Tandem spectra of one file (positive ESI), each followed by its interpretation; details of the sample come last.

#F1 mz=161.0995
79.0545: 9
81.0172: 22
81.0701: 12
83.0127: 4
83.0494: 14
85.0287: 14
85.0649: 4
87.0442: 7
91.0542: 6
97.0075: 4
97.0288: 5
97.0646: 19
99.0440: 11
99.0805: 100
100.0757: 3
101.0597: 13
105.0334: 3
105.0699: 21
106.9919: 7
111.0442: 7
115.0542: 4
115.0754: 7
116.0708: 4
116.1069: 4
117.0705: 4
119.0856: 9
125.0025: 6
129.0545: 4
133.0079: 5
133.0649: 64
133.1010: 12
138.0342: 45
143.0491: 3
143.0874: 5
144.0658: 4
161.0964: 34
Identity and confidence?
Ion formula probably C8H17OS+. tR 0.9 min.

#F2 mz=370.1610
83.0494: 3
99.0442: 5 = C5H7O2+
110.0601: 19 = C6H8NO+
111.0440: 3
138.0548: 3
140.0708: 100 = C7H10NO2+
166.0497: 5 = C8H8NO3+
168.0657: 59 = C8H10NO3+
185.0923: 28 = C8H13N2O3+
189.0911: 3
201.0912: 3
215.1074: 4 = C14H15O2+
227.1065: 3
243.1013: 4
251.1027: 5 = C12H15N2O4+
261.1135: 3
262.1077: 3
269.1133: 12 = C12H17N2O5+
271.0966: 4
271.1337: 3
289.1087: 7
299.1287: 3
306.0985: 4
307.1235: 8
317.1030: 7
317.1385: 5
325.1391: 6 = C15H21N2O6+ (loss of CH3NO)
334.0907: 5
334.1343: 6
335.0782: 3
335.1163: 15
335.1504: 3
352.1047: 8
352.1491: 24
353.0898: 4
353.1305: 18
What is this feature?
Ion formula probably C16H24N3O7+. Confidence 0.82. tR 2.4 min.

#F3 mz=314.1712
87.0444: 13 = C4H7O2+
89.0598: 31 = C4H9O2+
99.0442: 8 = C5H7O2+
103.0390: 42 = C4H7O3+
107.0856: 8 = C8H11+
109.0651: 9 = C7H9O+
110.0602: 11 = C6H8NO+
114.0914: 70 = C6H12NO+
123.0806: 8 = C8H11O+
124.0759: 10 = C7H10NO+
133.0856: 14 = C6H13O3+
135.1017: 12 = C6H15O3+
140.0706: 91 = C7H10NO2+
145.1013: 7 = C11H13+
168.0656: 100 = C8H10NO3+
187.1118: 7 = C13H15O+
189.0915: 8 = C12H13O2+
191.1071: 7 = C12H15O2+
205.0861: 8 = C12H13O3+
215.1073: 9
215.1392: 11 = C10H19N2O3+ (loss of C4H5NO2)
219.1021: 10 = C13H15O3+ (loss of CH9N3O2)
233.1178: 11
250.1078: 10 = C13H16NO4+ (loss of CH8N2O)
261.1125: 18
261.1490: 7
268.1189: 10 = C13H18NO5+ (loss of CH6N2)
269.1133: 48 = C12H17N2O5+ (loss of C2H7N)
278.1034: 12
278.1395: 8
279.0908: 10
279.1237: 28
296.1138: 24
297.1051: 14
297.1376: 18
314.1715: 33 = C14H24N3O5+ (precursor)
What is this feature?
Ion C14H24N3O5+, likely [M+NH4]+ of C14H20N2O5; structure open. Confidence 0.72. tR 2.5 min.

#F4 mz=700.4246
86.0966: 52 = C5H12N+
145.0976: 4 = C6H13N2O2+
155.0816: 16 = C7H11N2O2+
173.0921: 15 = C7H13N2O3+
173.1289: 6 = C8H17N2O2+
185.0927: 5 = C8H13N2O3+
185.1647: 9 = C10H21N2O+
199.1805: 20 = C11H23N2O+
201.1234: 8 = C9H17N2O3+
203.1026: 25 = C8H15N2O4+
209.1284: 7 = C11H17N2O2+
213.1601: 11 = C11H21N2O2+
215.1394: 8 = C10H19N2O3+
223.1439: 3
227.1758: 12 = C12H23N2O2+
254.1501: 100 = C12H20N3O3+
268.1656: 9 = C13H22N3O3+
272.1605: 22 = C12H22N3O4+
286.1765: 4
314.2076: 5 = C15H28N3O4+
316.1868: 4
328.2237: 7
340.2222: 6
357.2500: 13 = C17H33N4O4+
367.2344: 12 = C18H31N4O4+
381.2480: 4
385.2446: 35
409.2805: 4
427.2925: 4 = C21H39N4O5+
429.2726: 7
453.3047: 3
470.3352: 7
480.3185: 18
498.3293: 15 = C24H44N5O6+
599.3808: 5
700.4264: 8 = C32H58N7O10+ (precursor)
Annotation?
Ion formula probably C32H58N7O10+. Confidence 0.56. tR 4.9 min.

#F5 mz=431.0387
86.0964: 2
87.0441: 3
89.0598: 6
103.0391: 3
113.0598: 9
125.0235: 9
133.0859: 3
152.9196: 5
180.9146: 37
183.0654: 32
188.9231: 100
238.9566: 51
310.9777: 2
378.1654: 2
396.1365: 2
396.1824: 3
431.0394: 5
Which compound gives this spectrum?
Low-mass fragments fit 125.0235 C6H5O3+, 113.0598 C6H9O2+, 89.0598 C4H9O2+. No formula scored well. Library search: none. tR 5.3 min.

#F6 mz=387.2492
81.0701: 28 = C6H9+
85.0650: 5 = C5H9O+
88.0394: 16 = C3H6NO2+
93.0699: 7 = C7H9+
95.0491: 6 = C6H7O+
95.0857: 25 = C7H11+
99.0442: 6 = C5H7O2+
106.0500: 15 = C3H8NO3+
107.0858: 7 = C8H11+
109.0648: 7 = C7H9O+
109.1013: 6 = C8H13+
113.0597: 5 = C6H9O2+
119.0858: 5 = C9H11+
121.1013: 17 = C9H13+
123.0807: 9 = C8H11O+
133.1015: 6 = C10H13+
135.0801: 6 = C9H11O+
135.1169: 9 = C10H15+
137.0963: 5 = C9H13O+
138.0915: 8 = C8H12NO+
145.1011: 5 = C11H13+
149.0959: 5 = C10H13O+
161.0962: 5 = C11H13O+
165.0912: 5 = C10H13O2+
171.1167: 5 = C13H15+
177.1638: 16 = C13H21+
187.1122: 5 = C13H15O+
189.0901: 5
213.1279: 5
220.1699: 100 = C14H22NO+
325.2126: 80 = C17H29N2O4+ (loss of C2H6O2)
334.1387: 5
334.1743: 5
352.1472: 5
352.1833: 8
369.1717: 7
Best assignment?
Likely O=C(NC1CCC(CC2CCC(NC(=O)OCCO)CC2)CC1)OCCO (C19H34N2O6, [M+H]+). Confidence 0.70. tR 6.5 min.
Ranked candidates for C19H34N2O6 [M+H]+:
  O=C(NC1CCC(CC2CCC(NC(=O)OCCO)CC2)CC1)OCCO: 70%
  none of these: 30%

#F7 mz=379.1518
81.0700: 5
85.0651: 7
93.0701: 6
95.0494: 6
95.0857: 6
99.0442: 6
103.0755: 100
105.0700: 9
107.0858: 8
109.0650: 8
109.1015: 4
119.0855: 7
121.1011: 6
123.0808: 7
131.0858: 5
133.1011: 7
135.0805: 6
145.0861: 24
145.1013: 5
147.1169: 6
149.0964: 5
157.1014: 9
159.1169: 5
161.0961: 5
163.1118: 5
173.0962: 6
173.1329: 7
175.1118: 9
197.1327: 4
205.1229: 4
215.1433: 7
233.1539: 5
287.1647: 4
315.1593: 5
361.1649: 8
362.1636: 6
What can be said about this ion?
Low-mass fragments fit 173.1329 C13H17+, 157.1014 C12H13+, 149.0964 C10H13O+, 147.1169 C11H15+, 145.1013 C11H13+, 145.0861 C7H13O3+, 135.0805 C9H11O+, 133.1011 C10H13+, 123.0808 C8H11O+, 121.1011 C9H13+, 119.0855 C9H11+, 109.0650 C7H9O+, 107.0858 C8H11+, 105.0700 C8H9+, 103.0755 C5H11O2+, 99.0442 C5H7O2+, 95.0857 C7H11+, 95.0494 C6H7O+, 93.0701 C7H9+, 85.0651 C5H9O+, 81.0700 C6H9+. Tentative formulas, best first: C16H28O8P+ (score 0.27, explains 92%); C21H24NaO5+ (score 0.10, explains 92%). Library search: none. tR 7.0 min.

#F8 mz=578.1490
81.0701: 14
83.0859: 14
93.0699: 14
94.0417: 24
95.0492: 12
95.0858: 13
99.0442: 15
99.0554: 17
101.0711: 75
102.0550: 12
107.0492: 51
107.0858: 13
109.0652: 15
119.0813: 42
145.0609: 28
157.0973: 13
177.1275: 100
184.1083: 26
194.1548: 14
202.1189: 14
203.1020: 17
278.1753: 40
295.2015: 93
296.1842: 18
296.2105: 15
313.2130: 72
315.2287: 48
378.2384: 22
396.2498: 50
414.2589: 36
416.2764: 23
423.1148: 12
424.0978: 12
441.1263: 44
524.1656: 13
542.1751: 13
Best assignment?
Low-mass fragments fit 157.0973 C7H13N2O2+, 145.0609 C5H9N2O3+, 119.0813 C4H11N2O2+, 109.0652 C7H9O+, 107.0858 C8H11+, 107.0492 C7H7O+, 102.0550 C4H8NO2+, 101.0711 C4H9N2O+, 99.0554 C4H7N2O+, 99.0442 C5H7O2+, 95.0858 C7H11+, 95.0492 C6H7O+, 93.0699 C7H9+, 83.0859 C6H11+, 81.0701 C6H9+. No formula scored well. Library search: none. tR 7.8 min.

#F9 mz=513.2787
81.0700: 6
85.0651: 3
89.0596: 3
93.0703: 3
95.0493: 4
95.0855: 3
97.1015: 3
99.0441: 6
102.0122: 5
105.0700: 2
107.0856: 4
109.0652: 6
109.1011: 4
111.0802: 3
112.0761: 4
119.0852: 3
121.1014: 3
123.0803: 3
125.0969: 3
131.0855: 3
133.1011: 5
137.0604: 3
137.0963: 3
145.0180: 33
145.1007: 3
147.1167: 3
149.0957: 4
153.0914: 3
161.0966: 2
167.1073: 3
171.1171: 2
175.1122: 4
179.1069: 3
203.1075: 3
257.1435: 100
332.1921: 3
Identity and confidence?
The ion at 257.1435 would be the monomer if this is a proton-bound dimer. Low-mass fragments fit 109.0652 C7H9O+, 99.0441 C5H7O2+, 81.0700 C6H9+. No formula scored well. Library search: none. tR 8.4 min.

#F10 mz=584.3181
81.0702: 4 = C6H9+
95.0490: 6 = C6H7O+
95.0855: 4
102.0552: 5 = C4H8NO2+
107.0854: 5 = C8H11+
109.1015: 3
116.0529: 4
119.0857: 4
130.0500: 4
148.0252: 4
154.1227: 12 = C9H16NO+
155.0818: 5 = C7H11N2O2+
161.1330: 5 = C12H17+
167.0818: 9 = C8H11N2O2+
168.0657: 5 = C8H10NO3+
171.1490: 8 = C9H19N2O+
179.1430: 11 = C12H19O+
185.0922: 100 = C8H13N2O3+
203.1038: 5 = C8H15N2O4+
213.0875: 17 = C9H13N2O4+
231.0984: 8 = C9H15N2O5+
241.1196: 5
251.1033: 16 = C12H15N2O4+
280.1909: 6 = C16H26NO3+
296.1246: 36 = C13H18N3O5+
297.1097: 3
314.1350: 7 = C13H20N3O6+
363.2286: 15 = C20H31N2O4+
409.2328: 6 = C21H33N2O6+
437.2652: 3
455.2755: 10 = C23H39N2O7+
483.2699: 20 = C24H39N2O8+
492.0145: 3
494.0161: 7
510.2819: 4
584.3203: 16 = C28H46N3O10+ (precursor)
What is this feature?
Ion formula probably C28H46N3O10+. Confidence 0.64. tR 9.0 min.

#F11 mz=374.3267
81.0701: 2
91.0542: 3
95.0857: 3
109.1012: 2
147.0442: 3
196.1698: 10 = C12H22NO+
197.1731: 10
214.1996: 2
255.2321: 100 = C16H31O2+
356.2942: 2
356.3322: 3
Best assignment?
Ion formula probably C21H44NO4+. Confidence 0.59. tR 9.7 min.

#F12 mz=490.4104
81.0701: 7 = C6H9+
85.0649: 8 = C5H9O+
88.0758: 7 = C4H10NO+
93.0699: 6 = C7H9+
95.0856: 6 = C7H11+
99.0441: 6 = C5H7O2+
105.0701: 4 = C8H9+
107.0856: 9 = C8H11+
109.0651: 5 = C7H9O+
109.1015: 7 = C8H13+
111.0805: 4 = C7H11O+
113.0596: 4
118.0864: 4 = C5H12NO2+
119.0856: 6 = C9H11+
121.1011: 4
122.0813: 4
123.0804: 5 = C8H11O+
125.0965: 5 = C8H13O+
131.0855: 4 = C10H11+
133.1010: 4 = C10H13+
135.0806: 5 = C9H11O+
137.0967: 5 = C9H13O+
145.1013: 4 = C11H13+
149.0598: 4
149.0961: 5 = C10H13O+
151.0756: 4 = C9H11O2+
151.1121: 4 = C10H15O+
153.0912: 4 = C9H13O2+
163.1123: 5 = C11H15O+
165.0908: 7 = C10H13O2+
167.1068: 4 = C10H15O2+
226.1804: 4
256.2638: 36 = C16H34NO+
284.2589: 6 = C17H34NO2+
286.2761: 5
304.2850: 100 = C17H38NO3+
Annotation?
Ion formula probably C27H56NO6+. Confidence 0.57. tR 9.9 min.

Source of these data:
Source given for the study: environmental samples
Acquired on: Q Exactive
Study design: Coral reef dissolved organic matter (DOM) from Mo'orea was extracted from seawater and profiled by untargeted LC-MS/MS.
Method: Q Exactive LC-MS/MS, PPL extract
Setting: coral reef, Mo'orea
Material: seawater DOM (PPL extract)
Dataset: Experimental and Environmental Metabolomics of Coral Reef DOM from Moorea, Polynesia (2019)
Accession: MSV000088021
